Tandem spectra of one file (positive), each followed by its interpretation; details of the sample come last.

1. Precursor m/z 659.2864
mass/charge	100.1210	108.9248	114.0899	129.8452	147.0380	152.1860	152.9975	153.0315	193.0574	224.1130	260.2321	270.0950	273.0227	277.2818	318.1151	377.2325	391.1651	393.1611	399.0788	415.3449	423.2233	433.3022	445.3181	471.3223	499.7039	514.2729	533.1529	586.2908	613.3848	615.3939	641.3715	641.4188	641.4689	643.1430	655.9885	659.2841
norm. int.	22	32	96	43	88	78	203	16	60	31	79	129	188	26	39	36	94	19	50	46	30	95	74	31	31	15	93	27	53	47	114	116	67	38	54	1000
Best ion formula, uncertain: C33H50NaO8P2+. This ion alone may not settle the call. Eluted at 20.4 min.

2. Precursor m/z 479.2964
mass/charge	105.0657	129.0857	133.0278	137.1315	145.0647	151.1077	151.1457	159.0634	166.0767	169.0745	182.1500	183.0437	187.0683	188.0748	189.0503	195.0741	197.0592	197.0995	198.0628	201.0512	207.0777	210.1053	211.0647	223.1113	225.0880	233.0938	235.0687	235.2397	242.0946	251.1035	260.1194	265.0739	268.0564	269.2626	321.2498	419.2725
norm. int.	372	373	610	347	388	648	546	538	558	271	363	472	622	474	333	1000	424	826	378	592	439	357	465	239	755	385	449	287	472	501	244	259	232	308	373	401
ion	-	-	C8H5O2+	C10H17+	C10H9O+	C8H16NaO+	-	-	-	-	-	C12H7O2+	-	-	C9H10NaO3+	-	C13H9O2+	C7H17O6+	-	-	-	-	-	C16H15O+	-	-	-	-	-	-	-	-	-	-	-	C23H40NaO5+ (loss of C2H4O2)
Likely formula C25H44O7 ([M+Na]+, ion C25H44NaO7+). This ion alone may not settle the call. Eluted at 20.6 min.

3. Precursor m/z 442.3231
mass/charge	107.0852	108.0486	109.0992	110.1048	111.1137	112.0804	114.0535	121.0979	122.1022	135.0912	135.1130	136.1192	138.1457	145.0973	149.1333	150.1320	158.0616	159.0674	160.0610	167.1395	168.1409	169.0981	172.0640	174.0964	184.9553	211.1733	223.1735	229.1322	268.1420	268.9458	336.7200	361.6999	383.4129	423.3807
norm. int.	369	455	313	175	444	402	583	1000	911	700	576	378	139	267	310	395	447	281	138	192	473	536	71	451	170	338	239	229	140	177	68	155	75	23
Best ion formula, uncertain: C25H45O6+. The selected precursor is its M+1 isotope peak. Eluted at 20.9 min.

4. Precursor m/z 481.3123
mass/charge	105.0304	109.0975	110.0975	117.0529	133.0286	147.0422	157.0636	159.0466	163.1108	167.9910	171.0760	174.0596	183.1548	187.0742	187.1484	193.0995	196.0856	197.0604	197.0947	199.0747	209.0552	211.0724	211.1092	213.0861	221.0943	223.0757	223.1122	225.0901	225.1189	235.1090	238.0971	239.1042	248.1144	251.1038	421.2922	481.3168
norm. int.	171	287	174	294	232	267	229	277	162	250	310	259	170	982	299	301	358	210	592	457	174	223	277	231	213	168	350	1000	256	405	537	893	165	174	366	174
ion	C5H6NaO+	-	-	C5H9O3+	C8H5O2+	-	C11H9O+	-	C11H15O+	-	-	-	-	C12H11O2+	C14H19+	-	-	-	C14H13O+	C13H11O2+	-	-	-	-	-	-	C16H15O+	-	-	-	-	-	-	-	-	C25H46NaO7+ precursor
Likely formula C25H46O7 ([M+Na]+, ion C25H46NaO7+). This ion alone may not settle the call. Eluted at 20.9 min.

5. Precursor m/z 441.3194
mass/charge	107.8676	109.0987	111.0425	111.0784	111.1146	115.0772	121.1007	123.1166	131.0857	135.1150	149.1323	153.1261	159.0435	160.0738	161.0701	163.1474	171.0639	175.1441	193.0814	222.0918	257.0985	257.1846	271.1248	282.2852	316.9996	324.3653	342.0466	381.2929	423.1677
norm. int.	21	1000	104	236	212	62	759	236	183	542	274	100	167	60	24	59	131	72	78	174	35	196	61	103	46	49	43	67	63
ion	-	-	C6H7O2+	C7H11O+	-	-	C9H13+	C9H15+	C10H11+	C10H15+	C11H17+	C10H17O+	C10H7O2+	-	-	C12H19+	C8H11O4+	-	-	-	-	-	-	-	-	-	-	-	-
Best ion formula, uncertain: C25H45O6+. This scan alone may not settle the call. Eluted at 20.9 min.

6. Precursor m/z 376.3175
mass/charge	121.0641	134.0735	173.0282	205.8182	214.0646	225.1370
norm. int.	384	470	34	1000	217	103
Best ion formula, uncertain: C22H43NNaO2+. This ion alone may not settle the call. Much of the strong signal is not assigned to this ion. Eluted at 21.0 min.

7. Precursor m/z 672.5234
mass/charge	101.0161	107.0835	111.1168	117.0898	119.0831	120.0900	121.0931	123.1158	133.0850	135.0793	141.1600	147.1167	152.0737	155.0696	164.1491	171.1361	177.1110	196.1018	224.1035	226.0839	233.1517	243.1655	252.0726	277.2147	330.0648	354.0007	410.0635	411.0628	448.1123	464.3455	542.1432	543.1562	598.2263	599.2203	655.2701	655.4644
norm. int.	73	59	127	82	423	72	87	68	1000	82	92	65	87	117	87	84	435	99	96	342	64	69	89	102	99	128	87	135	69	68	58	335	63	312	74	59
Low-mass fragments fit 147.1167 C11H15+, 111.1168 C8H15+. No confident formula. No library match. Eluted at 21.2 min.

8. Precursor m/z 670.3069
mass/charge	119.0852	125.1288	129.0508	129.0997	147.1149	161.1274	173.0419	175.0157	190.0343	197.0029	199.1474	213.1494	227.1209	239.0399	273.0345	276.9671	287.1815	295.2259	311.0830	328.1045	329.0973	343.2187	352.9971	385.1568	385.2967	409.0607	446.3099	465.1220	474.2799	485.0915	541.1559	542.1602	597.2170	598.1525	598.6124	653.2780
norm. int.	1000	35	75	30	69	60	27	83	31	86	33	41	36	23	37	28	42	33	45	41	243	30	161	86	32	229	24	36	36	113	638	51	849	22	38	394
Mass differences fit NH3 to 653.2780. Low-mass fragments fit 119.0852 C9H11+. Tentative formulas, best first: C36H45N3NaO8+ (score 0.10, explains 98%). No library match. Eluted at 21.3 min.

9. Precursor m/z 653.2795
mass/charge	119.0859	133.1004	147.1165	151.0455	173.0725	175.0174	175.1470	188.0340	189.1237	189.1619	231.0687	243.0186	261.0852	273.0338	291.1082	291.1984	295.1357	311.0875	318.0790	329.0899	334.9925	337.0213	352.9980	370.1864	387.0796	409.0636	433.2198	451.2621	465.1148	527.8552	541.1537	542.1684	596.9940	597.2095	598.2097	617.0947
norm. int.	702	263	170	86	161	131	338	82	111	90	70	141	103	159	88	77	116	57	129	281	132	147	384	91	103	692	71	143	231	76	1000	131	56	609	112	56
Low-mass fragments fit 147.1165 C11H15+, 133.1004 C10H13+, 119.0859 C9H11+. No confident formula. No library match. Eluted at 21.3 min.

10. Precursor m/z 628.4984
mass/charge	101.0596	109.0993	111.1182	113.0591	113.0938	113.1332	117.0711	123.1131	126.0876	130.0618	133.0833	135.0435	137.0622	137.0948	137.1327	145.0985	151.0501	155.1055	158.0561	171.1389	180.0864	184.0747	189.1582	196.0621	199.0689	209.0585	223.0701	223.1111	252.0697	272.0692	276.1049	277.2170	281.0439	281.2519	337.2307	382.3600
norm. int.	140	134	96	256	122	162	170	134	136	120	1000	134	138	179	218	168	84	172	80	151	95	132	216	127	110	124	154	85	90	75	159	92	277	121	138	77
Low-mass fragments fit 137.1327 C10H17+, 113.1332 C8H17+. No confident formula. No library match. Eluted at 21.4 min.

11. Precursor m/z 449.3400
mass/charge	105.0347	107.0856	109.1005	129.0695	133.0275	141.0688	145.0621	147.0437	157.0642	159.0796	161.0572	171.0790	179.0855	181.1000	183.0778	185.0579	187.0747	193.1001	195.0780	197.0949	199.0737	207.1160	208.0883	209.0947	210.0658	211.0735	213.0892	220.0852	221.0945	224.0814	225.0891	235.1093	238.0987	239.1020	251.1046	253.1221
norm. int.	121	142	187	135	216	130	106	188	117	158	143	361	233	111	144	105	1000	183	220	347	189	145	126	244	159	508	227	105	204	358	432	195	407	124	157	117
ion	-	C8H11+	C8H13+	C10H9+	C8H5O2+	C11H9+	-	C9H7O2+	C11H9O+	C11H11O+	-	C12H11O+	C14H11+	C14H13+	C13H11O+	C12H9O2+	C12H11O2+	C15H13+	C14H11O+	C14H13O+	C13H11O2+	C16H15+	-	C15H13O+	-	C14H11O2+	C14H13O2+	-	C16H13O+	-	C15H13O2+	C17H15O+	-	-	C17H15O2+ (loss of C14H30)	C17H17O2+ (loss of C14H28)
Likely formula C31H44O2 ([M+H]+, ion C31H45O2+). Eluted at 21.4 min.
Chance of each structure: CC(=CCC1=C(C)C(=O)c2ccccc2C1=O)CCC=C(C)CCCC(C)CCCC(C)C as [M+H]+ 0.27; Phytonadione epoxide, (E,2S,3R)-, CC(=CCC12OC1(C)C(=O)c1ccccc1C2=O)CCCC(C)CCCC(C)CCCC(C)C as [M+H-H2O]+ 0.09; none of these 0.64

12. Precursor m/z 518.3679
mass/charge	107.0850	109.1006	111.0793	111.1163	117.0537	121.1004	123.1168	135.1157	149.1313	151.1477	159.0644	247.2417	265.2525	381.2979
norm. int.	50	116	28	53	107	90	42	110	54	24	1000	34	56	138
ion	C8H11+	C8H13+	-	C8H15+	C5H9O3+	C9H13+	C9H15+	C10H15+	C11H17+	-	C7H11O4+	-	C18H33O+	C23H41O4+ (loss of C4H11NO4)
[M+NH4]+ of C27H48O8; a weak lead is 2,3-diacetyloxypropyl 10-acetyloxyoctadecanoate, CCCCCCCCC(CCCCCCCCC(=O)OCC(COC(C)=O)OC(C)=O)OC(C)=O or something close to it. Eluted at 21.7 min.
Chance of each structure for C27H48O8 [M+NH4]+: 2,3-diacetyloxypropyl 12-acetyloxyoctadecanoate, CCCCCCC(CCCCCCCCCCC(=O)OCC(COC(C)=O)OC(C)=O)OC(C)=O 0.23; CCCCCCCC(CCCCCCCCCC(=O)OCC(COC(C)=O)OC(C)=O)OC(C)=O 0.08; 2,3-diacetyloxypropyl 10-acetyloxyoctadecanoate, CCCCCCCCC(CCCCCCCCC(=O)OCC(COC(C)=O)OC(C)=O)OC(C)=O 0.08; 2,3-diacetyloxypropyl 9-acetyloxyoctadecanoate, CCCCCCCCCC(CCCCCCCC(=O)OCC(COC(C)=O)OC(C)=O)OC(C)=O 0.07; 1,3-diacetyloxypropan-2-yl 12-acetyloxyoctadecanoate, CCCCCCC(CCCCCCCCCCC(=O)OC(COC(C)=O)COC(C)=O)OC(C)=O 0.05; none of these 0.49

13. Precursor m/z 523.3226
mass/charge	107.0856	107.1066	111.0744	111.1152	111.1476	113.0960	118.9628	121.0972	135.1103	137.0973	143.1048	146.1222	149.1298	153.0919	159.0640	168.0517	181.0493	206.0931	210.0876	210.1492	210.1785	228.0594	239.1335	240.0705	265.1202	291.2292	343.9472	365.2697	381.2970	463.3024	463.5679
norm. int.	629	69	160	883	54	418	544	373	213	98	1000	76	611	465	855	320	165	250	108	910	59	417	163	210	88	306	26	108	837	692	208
ion	C8H11+	-	-	C8H15+	-	C7H13O+	-	-	-	-	C8H15O2+	-	-	-	C7H11O4+	-	C9H9O4+	-	-	-	-	-	-	-	-	-	-	C22H37O4+ (loss of C5H11NaO4)	-	-	-
[M+Na]+ of C27H48O8; a weak lead is 2,3-diacetyloxypropyl 10-acetyloxyoctadecanoate, CCCCCCCCC(CCCCCCCCC(=O)OCC(COC(C)=O)OC(C)=O)OC(C)=O or something close to it. This ion alone may not settle the call. Eluted at 21.7 min.

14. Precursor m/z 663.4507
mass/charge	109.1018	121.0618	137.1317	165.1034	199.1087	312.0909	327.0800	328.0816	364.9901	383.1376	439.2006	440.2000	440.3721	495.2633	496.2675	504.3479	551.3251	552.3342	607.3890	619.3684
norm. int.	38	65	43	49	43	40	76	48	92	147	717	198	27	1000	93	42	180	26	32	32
ion	-	-	C10H17+	-	C7H20O4P+	-	-	-	-	C22H24O4P+	C26H32O4P+	-	-	C30H40O4P+ (loss of C12H24)	-	-	C34H48O4P+ (loss of C8H16)	-	-	-
[M+H]+ of C42H63O4P; probably Tris(2,4-di-tert-butylphenyl)phosphate, CC(C)(C)c1ccc(OP(=O)(Oc2ccc(C(C)(C)C)cc2C(C)(C)C)Oc2ccc(C(C)(C)C)cc2C(C)(C)C)c(C(C)(C)C)c1 or a near isomer. Class: Organic phosphoric acids and derivatives. Eluted at 22.3 min.
Chance of each structure for C42H63O4P [M+H]+: Tris(2,4-di-tert-butylphenyl)phosphate, CC(C)(C)c1ccc(OP(=O)(Oc2ccc(C(C)(C)C)cc2C(C)(C)C)Oc2ccc(C(C)(C)C)cc2C(C)(C)C)c(C(C)(C)C)c1 0.50; tris(3,5-ditert-butylphenyl) phosphate, CC(C)(C)c1cc(OP(=O)(Oc2cc(C(C)(C)C)cc(C(C)(C)C)c2)Oc2cc(C(C)(C)C)cc(C(C)(C)C)c2)cc(C(C)(C)C)c1 0.03; none of these 0.47

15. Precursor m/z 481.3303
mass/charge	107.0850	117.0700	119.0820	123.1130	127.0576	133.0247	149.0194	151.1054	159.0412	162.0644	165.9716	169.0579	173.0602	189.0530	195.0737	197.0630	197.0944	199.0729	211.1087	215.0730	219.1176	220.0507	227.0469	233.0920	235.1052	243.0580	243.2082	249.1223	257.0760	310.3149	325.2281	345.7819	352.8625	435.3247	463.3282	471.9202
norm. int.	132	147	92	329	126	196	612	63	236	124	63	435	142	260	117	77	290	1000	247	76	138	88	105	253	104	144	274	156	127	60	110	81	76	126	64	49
Mass differences fit CH2O2 to 435.3247. Low-mass fragments fit 117.0700 C9H9+, 107.0850 C8H11+. No confident formula. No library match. Eluted at 22.3 min.

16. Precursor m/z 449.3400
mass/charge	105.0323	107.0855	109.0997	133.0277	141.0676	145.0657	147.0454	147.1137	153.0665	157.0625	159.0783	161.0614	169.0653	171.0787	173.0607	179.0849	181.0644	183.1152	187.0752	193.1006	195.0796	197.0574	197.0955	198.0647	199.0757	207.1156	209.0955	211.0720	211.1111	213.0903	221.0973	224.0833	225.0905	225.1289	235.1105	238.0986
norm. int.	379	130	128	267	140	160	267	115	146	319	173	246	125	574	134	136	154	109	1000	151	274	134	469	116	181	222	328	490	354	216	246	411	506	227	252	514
ion	C7H5O+	C8H11+	C8H13+	C8H5O2+	-	-	-	-	-	-	C11H11O+	-	C12H9O+	C12H11O+	-	C14H11+	C13H9O+	C14H15+	C12H11O2+	C15H13+	C14H11O+	C13H9O2+	C14H13O+	-	C13H11O2+	C16H15+	C15H13O+	-	C15H15O+	C14H13O2+	-	-	C15H13O2+	-	C17H15O+	-
Likely formula C31H44O2 ([M+H]+, ion C31H45O2+). Class: Prenol lipids. Eluted at 22.4 min.
Chance of each structure: Phytonadione epoxide, (E,2S,3R)-, CC(=CCC12OC1(C)C(=O)c1ccccc1C2=O)CCCC(C)CCCC(C)CCCC(C)C as [M+H-H2O]+ 0.09; CC(C=CCC(C)CCCC(C)CCCC(C)C)=CC=C1C(=O)c2ccccc2C(=O)C1C as [M+H]+ (in silico) 0.06; C#CC(C)(CCCC(C)CCCC(C)CCCC(C)C)C1=C(C)C(=O)c2ccccc2C1=O as [M+H]+ 0.03; none of these 0.82

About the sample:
Study organism: Environmental
Acquired on: Agilent 6545 LC/Q-TOF
Treatment: Dantrolene
Medium: GAM medium
Title: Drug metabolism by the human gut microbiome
